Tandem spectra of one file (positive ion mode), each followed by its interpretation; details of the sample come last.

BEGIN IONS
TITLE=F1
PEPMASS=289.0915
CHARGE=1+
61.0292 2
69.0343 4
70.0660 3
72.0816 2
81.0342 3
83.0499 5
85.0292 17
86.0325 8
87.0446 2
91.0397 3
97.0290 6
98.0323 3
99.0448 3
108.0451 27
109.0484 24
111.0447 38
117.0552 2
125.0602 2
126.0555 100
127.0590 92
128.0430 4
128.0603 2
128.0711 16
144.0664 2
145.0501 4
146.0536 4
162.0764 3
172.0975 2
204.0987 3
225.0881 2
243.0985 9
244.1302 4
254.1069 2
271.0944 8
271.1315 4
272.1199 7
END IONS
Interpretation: Low-mass fragments fit 128.0711 C6H10NO2+, 126.0555 C6H8NO2+, 111.0447 C6H7O2+, 108.0451 C6H6NO+, 97.0290 C5H5O2+, 85.0292 C4H5O2+. Retention 140 s.

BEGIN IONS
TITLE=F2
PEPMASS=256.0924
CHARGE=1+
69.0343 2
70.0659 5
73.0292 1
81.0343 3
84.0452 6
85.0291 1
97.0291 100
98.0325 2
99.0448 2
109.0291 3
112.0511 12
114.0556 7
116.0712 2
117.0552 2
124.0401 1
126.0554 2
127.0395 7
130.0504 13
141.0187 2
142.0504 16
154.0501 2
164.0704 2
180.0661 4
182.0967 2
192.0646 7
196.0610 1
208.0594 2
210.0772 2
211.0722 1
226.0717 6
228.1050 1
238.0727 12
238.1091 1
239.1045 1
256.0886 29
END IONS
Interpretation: Best ion formula, uncertain: C10H14N3O5+. Retention 140 s.
Annotated peaks: 70.0659 = C4H8N+ (loss of C6H6N2O5); 84.0452 = C4H6NO+ (loss of C6H8N2O4); 97.0291 = C5H5O2+ (loss of C5H9N3O3); 112.0511 = C4H6N3O+ (loss of C6H8O4); 114.0556 = C5H8NO2+ (loss of C5H6N2O3); 127.0395 = C6H7O3+ (loss of C4H7N3O2); 130.0504 = C5H8NO3+ (loss of C5H6N2O2); 142.0504 = C6H8NO3+ (loss of C4H6N2O2); 180.0661 = C9H10NO3+ (loss of CH4N2O2)

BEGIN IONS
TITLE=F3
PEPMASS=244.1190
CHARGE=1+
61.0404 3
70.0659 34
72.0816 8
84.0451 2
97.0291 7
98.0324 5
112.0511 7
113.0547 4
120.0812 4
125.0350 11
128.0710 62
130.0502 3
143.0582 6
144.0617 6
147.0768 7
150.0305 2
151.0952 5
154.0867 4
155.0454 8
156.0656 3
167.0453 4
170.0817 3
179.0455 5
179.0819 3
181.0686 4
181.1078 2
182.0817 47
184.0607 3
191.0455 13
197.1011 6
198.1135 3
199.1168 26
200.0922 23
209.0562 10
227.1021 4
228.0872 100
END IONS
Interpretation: Best ion formula, uncertain: C11H18NO5+. This scan alone may not settle the call. Retention 139 s.
Annotated peaks: 70.0659 = C4H8N+ (loss of C7H10O5); 72.0816 = C4H10N+ (loss of C7H8O5); 97.0291 = C5H5O2+ (loss of C6H13NO3); 120.0812 = C8H10N+ (loss of C3H8O5); 128.0710 = C6H10NO2+ (loss of C5H8O3); 182.0817 = C9H12NO3+ (loss of C2H6O2); 200.0922 = C9H14NO4+ (loss of C2H4O); 228.0872 = C10H14NO5+ (loss of CH4)

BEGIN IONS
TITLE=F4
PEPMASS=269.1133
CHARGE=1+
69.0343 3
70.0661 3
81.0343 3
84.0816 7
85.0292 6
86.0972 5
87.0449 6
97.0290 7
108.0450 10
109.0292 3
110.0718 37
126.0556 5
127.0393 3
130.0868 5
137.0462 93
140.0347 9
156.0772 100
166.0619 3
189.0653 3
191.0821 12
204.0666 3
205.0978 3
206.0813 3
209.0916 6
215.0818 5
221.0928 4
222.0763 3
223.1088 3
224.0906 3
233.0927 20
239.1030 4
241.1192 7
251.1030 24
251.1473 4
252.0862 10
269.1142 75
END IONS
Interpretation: Best ion formula, uncertain: C12H17N2O5+. This spectrum alone may not be enough to confirm it. Retention 140 s.

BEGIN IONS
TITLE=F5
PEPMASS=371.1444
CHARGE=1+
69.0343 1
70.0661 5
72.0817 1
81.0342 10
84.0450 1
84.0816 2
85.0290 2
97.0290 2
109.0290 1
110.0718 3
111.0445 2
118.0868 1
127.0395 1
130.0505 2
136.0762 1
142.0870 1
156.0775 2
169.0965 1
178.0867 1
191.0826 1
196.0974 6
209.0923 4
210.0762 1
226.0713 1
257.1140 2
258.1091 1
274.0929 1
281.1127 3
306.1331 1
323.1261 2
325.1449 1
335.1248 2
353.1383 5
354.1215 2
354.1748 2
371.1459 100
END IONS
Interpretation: Best ion formula, uncertain: C16H23N2O8+. This ion alone may not settle the call. Retention 139 s.
Annotated peaks: 69.0343 = C4H5O+; 70.0661 = C4H8N+; 72.0817 = C4H10N+; 81.0342 = C5H5O+; 84.0450 = C4H6NO+; 84.0816 = C5H10N+; 85.0290 = C4H5O2+; 97.0290 = C5H5O2+; 109.0290 = C6H5O2+; 111.0445 = C6H7O2+; 118.0868 = C5H12NO2+; 127.0395 = C6H7O3+; 130.0505 = C5H8NO3+; 136.0762 = C8H10NO+; 142.0870 = C7H12NO2+; 178.0867 = C10H12NO2+ (loss of C6H11NO6); 191.0826 = C10H11N2O2+ (loss of C6H12O6); 196.0974 = C10H14NO3+ (loss of C6H9NO5); 209.0923 = C10H13N2O3+ (loss of C6H10O5); 210.0762 = C10H12NO4+ (loss of C6H11NO4); 226.0713 = C10H12NO5+ (loss of C6H11NO3); 257.1140 = C11H17N2O5+ (loss of C5H6O3); 274.0929 = C11H16NO7+ (loss of C5H7NO); 323.1261 = C15H19N2O6+ (loss of CH4O2); 335.1248 = C16H19N2O6+ (loss of 2 H2O); 371.1459 = C16H23N2O8+ (precursor)

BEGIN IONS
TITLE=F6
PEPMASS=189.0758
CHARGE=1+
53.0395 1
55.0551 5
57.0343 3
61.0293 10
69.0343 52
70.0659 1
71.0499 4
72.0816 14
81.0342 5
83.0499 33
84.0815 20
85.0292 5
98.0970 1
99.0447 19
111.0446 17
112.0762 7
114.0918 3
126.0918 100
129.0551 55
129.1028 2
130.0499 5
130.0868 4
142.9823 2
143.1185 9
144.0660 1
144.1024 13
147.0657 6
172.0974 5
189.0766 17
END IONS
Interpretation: Losses from the precursor: C2H4O2 to 129.0551. Low-mass fragments fit 130.0499 C5H8NO3+, 129.0551 C6H9O3+, 126.0918 C7H12NO+, 112.0762 C6H10NO+, 111.0446 C6H7O2+, 99.0447 C5H7O2+, 85.0292 C4H5O2+, 84.0815 C5H10N+, 83.0499 C5H7O+, 69.0343 C4H5O+, 61.0293 C2H5O2+, 55.0551 C4H7+. Retention 139 s.

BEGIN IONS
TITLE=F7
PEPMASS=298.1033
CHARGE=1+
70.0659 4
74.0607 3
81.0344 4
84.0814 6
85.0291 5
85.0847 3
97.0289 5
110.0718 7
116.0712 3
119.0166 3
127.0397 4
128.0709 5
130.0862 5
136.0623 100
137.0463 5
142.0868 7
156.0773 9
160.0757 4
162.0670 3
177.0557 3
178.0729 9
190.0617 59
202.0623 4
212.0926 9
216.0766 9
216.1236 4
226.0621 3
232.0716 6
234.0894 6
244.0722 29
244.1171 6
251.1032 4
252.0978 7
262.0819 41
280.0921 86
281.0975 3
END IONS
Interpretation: Losses from the precursor: 3 H2O to 244.0722. Low-mass fragments fit 156.0773 C6H10N3O2+, 142.0868 C7H12NO2+, 137.0463 C5H5N4O+, 136.0623 C5H6N5+, 110.0718 C5H8N3+, 85.0291 C4H5O2+, 84.0814 C5H10N+. Retention 140 s.

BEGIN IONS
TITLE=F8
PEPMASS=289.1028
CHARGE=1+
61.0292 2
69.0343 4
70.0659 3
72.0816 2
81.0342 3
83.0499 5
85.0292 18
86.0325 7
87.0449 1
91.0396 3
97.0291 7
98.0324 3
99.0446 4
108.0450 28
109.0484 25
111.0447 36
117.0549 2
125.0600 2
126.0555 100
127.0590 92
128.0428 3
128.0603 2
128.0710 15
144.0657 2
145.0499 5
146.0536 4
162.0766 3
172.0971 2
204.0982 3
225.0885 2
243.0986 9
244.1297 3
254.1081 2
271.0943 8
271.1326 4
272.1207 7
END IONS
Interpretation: Low-mass fragments fit 128.0710 C6H10NO2+, 126.0555 C6H8NO2+, 111.0447 C6H7O2+, 108.0450 C6H6NO+, 97.0291 C5H5O2+, 85.0292 C4H5O2+. Retention 140 s.

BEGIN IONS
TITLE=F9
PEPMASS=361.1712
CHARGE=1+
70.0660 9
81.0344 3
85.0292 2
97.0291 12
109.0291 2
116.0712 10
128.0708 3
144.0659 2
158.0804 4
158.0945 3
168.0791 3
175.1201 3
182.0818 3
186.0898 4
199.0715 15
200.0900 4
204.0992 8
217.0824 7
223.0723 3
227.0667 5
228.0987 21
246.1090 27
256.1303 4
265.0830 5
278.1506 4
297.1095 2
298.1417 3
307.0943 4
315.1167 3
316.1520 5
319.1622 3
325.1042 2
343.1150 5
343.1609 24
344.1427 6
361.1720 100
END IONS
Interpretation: Best ion formula, uncertain: C14H25N4O7+. This ion alone may not settle the call. Retention 139 s.
Annotated peaks: 70.0660 = C4H8N+; 81.0344 = C5H5O+; 85.0292 = C4H5O2+; 97.0291 = C5H5O2+; 109.0291 = C6H5O2+; 116.0712 = C5H10NO2+; 128.0708 = C6H10NO2+; 144.0659 = C6H10NO3+; 168.0791 = C9H12O3+•; 175.1201 = C6H15N4O2+ (loss of C8H10O5); 182.0818 = C9H12NO3+ (loss of C5H13N3O4); 199.0715 = C8H11N2O4+ (loss of C6H14N2O3); 204.0992 = C7H14N3O4+ (loss of C7H11NO3); 217.0824 = C8H13N2O5+ (loss of C6H12N2O2); 227.0667 = C9H11N2O5+ (loss of C5H14N2O2); 228.0987 = C9H14N3O4+ (loss of C5H11NO3); 246.1090 = C9H16N3O5+ (loss of C5H9NO2); 256.1303 = C11H18N3O4+ (loss of C3H7NO3); 265.0830 = C12H13N2O5+ (loss of C2H12N2O2); 297.1095 = C13H17N2O6+ (loss of CH8N2O); 298.1417 = C13H20N3O5+ (loss of CH5NO2); 316.1520 = C13H22N3O6+ (loss of CH3NO); 319.1622 = C12H23N4O6+ (loss of C2H2O); 361.1720 = C14H25N4O7+ (precursor)

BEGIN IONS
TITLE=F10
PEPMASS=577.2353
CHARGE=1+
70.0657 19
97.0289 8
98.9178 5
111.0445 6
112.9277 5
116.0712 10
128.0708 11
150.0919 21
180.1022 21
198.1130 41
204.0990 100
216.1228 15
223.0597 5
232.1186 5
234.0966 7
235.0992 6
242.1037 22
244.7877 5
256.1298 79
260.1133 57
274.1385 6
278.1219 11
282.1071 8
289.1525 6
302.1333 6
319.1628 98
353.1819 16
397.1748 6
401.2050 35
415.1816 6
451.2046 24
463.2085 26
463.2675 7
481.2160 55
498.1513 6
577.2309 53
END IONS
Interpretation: Losses from the precursor: C6H8O6 to 401.2050. Low-mass fragments fit 150.0919 C9H12NO+, 116.0712 C5H10NO2+, 111.0445 C6H7O2+, 97.0289 C5H5O2+, 70.0657 C4H8N+. Candidate ion formulas, none certain: C23H37N4O13+ 0.10. Retention 139 s.

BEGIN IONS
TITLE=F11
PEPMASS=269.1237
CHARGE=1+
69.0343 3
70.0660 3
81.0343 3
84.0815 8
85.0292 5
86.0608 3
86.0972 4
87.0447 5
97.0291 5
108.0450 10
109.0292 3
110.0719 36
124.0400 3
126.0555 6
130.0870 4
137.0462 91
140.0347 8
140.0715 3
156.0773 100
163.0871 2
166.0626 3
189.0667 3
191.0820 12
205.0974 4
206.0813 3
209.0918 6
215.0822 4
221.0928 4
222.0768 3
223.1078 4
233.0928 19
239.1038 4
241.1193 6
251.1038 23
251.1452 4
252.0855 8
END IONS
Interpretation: Low-mass fragments fit 156.0773 C6H10N3O2+, 140.0347 C6H6NO3+, 137.0462 C5H5N4O+, 126.0555 C6H8NO2+, 110.0719 C5H8N3+, 108.0450 C6H6NO+, 87.0447 C4H7O2+, 84.0815 C5H10N+. Retention 140 s.

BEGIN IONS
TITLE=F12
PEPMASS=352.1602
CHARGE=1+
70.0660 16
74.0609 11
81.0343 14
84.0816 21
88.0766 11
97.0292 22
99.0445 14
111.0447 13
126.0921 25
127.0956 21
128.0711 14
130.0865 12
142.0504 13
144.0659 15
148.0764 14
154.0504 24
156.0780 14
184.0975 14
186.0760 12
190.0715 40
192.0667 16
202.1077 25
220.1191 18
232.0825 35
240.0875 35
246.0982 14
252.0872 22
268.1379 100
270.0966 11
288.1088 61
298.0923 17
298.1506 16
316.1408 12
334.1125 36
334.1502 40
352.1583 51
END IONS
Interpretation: Losses from the precursor: H2O to 334.1502, 2 H2O to 316.1408, C5H8O4 to 220.1191. Low-mass fragments fit 154.0504 C7H8NO3+, 144.0659 C6H10NO3+, 142.0504 C6H8NO3+, 130.0865 C6H12NO2+, 128.0711 C6H10NO2+, 126.0921 C7H12NO+, 111.0447 C6H7O2+, 99.0445 C5H7O2+, 97.0292 C5H5O2+, 88.0766 C4H10NO+, 84.0816 C5H10N+, 81.0343 C5H5O+, 74.0609 C3H8NO+, 70.0660 C4H8N+. Retention 139 s.

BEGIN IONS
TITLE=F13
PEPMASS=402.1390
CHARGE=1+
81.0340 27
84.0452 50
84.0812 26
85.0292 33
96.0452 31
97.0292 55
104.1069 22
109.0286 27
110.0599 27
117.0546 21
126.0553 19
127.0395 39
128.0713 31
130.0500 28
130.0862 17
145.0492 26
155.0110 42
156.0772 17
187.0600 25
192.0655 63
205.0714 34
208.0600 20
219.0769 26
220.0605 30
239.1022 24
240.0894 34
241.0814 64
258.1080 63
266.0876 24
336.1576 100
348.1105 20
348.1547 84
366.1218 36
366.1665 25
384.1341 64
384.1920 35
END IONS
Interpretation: Low-mass fragments fit 156.0772 C6H10N3O2+, 130.0500 C5H8NO3+, 128.0713 C6H10NO2+, 127.0395 C6H7O3+, 126.0553 C6H8NO2+, 117.0546 C5H9O3+, 109.0286 C6H5O2+, 104.1069 C5H14NO+, 97.0292 C5H5O2+, 96.0452 C5H6NO+, 85.0292 C4H5O2+, 84.0812 C5H10N+, 84.0452 C4H6NO+, 81.0340 C5H5O+. Retention 140 s.

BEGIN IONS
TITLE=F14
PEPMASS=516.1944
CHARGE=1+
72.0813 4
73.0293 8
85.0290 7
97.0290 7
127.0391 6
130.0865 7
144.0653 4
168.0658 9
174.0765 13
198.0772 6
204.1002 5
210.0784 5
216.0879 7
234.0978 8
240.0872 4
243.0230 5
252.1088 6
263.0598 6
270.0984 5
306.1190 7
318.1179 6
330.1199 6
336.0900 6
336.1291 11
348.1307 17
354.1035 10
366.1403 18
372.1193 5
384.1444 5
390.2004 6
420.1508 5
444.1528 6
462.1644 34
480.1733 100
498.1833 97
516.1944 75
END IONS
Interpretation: Ion C19H34NO15+, likely [M+H]+ of C19H33NO15; structure open. Retention 139 s.
Annotated peaks: 72.0813 = C4H10N+; 73.0293 = C3H5O2+; 85.0290 = C4H5O2+; 97.0290 = C5H5O2+; 127.0391 = C6H7O3+; 130.0865 = C6H12NO2+; 144.0653 = C6H10NO3+; 168.0658 = C8H10NO3+; 174.0765 = C7H12NO4+; 198.0772 = C9H12NO4+; 216.0879 = C9H14NO5+; 234.0978 = C9H16NO6+; 240.0872 = C11H14NO5+; 252.1088 = C9H18NO7+; 270.0984 = C12H16NO6+; 306.1190 = C12H20NO8+; 348.1307 = C14H22NO9+ (loss of C5H12O6); 354.1035 = C12H20NO11+ (loss of C7H14O4); 366.1403 = C14H24NO10+ (loss of C5H10O5); 420.1508 = C17H26NO11+ (loss of C2H8O4); 444.1528 = C19H26NO11+ (loss of H8O4); 462.1644 = C19H28NO12+ (loss of 3 H2O); 480.1733 = C19H30NO13+ (loss of 2 H2O); 498.1833 = C19H32NO14+ (loss of H2O); 516.1944 = C19H34NO15+ (precursor)

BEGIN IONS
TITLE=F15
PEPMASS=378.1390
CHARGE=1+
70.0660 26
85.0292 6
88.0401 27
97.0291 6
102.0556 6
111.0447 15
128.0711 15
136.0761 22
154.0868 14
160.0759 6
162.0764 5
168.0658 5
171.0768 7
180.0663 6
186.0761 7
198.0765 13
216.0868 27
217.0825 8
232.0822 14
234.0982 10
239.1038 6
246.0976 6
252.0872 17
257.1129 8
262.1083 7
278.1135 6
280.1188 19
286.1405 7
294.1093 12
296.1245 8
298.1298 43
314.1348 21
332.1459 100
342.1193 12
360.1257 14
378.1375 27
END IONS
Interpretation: Best ion formula, uncertain: C15H24NO10+. This ion alone may not settle the call. Retention 140 s.
Annotated peaks: 70.0660 = C4H8N+; 85.0292 = C4H5O2+; 88.0401 = C3H6NO2+; 97.0291 = C5H5O2+; 102.0556 = C4H8NO2+; 111.0447 = C6H7O2+; 128.0711 = C6H10NO2+; 136.0761 = C8H10NO+; 154.0868 = C8H12NO2+; 160.0759 = C10H10NO+; 162.0764 = C6H12NO4+; 168.0658 = C8H10NO3+; 180.0663 = C9H10NO3+ (loss of C6H14O7); 186.0761 = C8H12NO4+ (loss of C7H12O6); 198.0765 = C9H12NO4+ (loss of C6H12O6); 216.0868 = C9H14NO5+ (loss of C6H10O5); 232.0822 = C9H14NO6+ (loss of C6H10O4); 234.0982 = C9H16NO6+ (loss of C6H8O4); 246.0976 = C10H16NO6+ (loss of C5H8O4); 252.0872 = C12H14NO5+ (loss of C3H10O5); 262.1083 = C14H16NO4+ (loss of CH8O6); 280.1188 = C14H18NO5+ (loss of CH6O5); 298.1298 = C14H20NO6+ (loss of CH4O4); 342.1193 = C15H20NO8+ (loss of 2 H2O); 378.1375 = C15H24NO10+ (precursor)

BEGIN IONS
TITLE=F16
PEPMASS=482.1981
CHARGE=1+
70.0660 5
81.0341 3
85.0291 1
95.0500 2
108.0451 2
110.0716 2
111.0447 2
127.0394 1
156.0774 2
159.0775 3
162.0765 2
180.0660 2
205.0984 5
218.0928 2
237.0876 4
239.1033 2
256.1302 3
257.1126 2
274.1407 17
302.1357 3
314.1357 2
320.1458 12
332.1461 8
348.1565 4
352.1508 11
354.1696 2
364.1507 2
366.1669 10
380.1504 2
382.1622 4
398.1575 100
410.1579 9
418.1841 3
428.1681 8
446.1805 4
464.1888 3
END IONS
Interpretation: Losses from the precursor: C6H10O5 to 320.1458. Low-mass fragments fit 70.0660 C4H8N+. Retention 141 s.

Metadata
Source given for the study: cereal vinegar sediment (food)
Mass spectrometer: Q Exactive HF-X
Extract: 80% methanol
Material: cereal vinegar sediment
Method: positive mode, HSS T3, Q Exactive HF-X
Dataset: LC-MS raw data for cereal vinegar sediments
